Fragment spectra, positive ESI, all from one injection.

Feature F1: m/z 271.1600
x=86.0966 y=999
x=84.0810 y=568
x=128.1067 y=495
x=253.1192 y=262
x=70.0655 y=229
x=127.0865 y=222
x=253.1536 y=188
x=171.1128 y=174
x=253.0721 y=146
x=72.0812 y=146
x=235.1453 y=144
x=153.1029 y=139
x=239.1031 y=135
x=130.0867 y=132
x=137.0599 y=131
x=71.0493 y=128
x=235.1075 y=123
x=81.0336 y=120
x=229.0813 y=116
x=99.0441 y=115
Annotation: Small ions: 153.1029 C8H13N2O+, 128.1067 C7H14NO+, 127.0865 C6H11N2O+, 86.0966 C5H12N+, 84.0810 C5H10N+, 72.0812 C4H10N+, 71.0493 C4H7O+, 70.0655 C4H8N+. Possible markers: 86.0966 (leucine or isoleucine immonium), 84.0810 (lysine or pipecolate immonium), 70.0655 (proline immonium). Elutes at 36 s.

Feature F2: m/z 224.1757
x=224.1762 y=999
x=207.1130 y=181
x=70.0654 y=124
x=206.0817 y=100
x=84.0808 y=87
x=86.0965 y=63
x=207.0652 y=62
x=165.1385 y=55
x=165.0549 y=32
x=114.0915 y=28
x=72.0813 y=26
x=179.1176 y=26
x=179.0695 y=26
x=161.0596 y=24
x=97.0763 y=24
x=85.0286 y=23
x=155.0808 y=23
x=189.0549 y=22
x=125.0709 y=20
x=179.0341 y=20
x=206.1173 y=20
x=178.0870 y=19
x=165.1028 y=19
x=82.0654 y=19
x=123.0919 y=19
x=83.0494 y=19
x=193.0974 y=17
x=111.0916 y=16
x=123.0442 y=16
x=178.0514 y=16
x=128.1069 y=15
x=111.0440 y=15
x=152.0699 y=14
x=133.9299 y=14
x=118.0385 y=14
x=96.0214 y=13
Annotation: Best ion formula, uncertain: C12H22N3O+. This ion alone may not settle the call. Elutes at 42 s.

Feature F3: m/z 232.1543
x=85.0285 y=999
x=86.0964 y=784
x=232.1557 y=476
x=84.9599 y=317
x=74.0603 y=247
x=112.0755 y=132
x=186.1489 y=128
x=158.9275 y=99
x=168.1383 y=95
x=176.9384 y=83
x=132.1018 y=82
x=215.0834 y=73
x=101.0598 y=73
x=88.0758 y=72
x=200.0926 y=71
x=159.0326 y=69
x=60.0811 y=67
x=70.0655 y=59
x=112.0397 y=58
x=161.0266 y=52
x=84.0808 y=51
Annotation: Composition C11H22NO4+; not identified further. This scan alone may not settle the call. Confidence 0.98. Elutes at 42 s.
Fragment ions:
60.0811 C3H10N+
70.0655 C4H8N+
74.0603 C3H8NO+
84.0808 C5H10N+
85.0285 C4H5O2+
86.0964 C5H12N+
88.0758 C4H10NO+
101.0598 C5H9O2+
112.0397 C5H6NO2+
112.0755 C6H10NO+
132.1018 C6H14NO2+
168.1383 C10H18NO+ (loss of CH2O2 + H2O)
186.1489 C10H20NO2+ (loss of CH2O2)
232.1557 C11H22NO4+ (precursor)

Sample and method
Source: Homo sapiens
Acquired on: Q Exactive
Material: saliva
Extract: 80% methanol
Time: waking
Project: SEED - Saliva Dataset
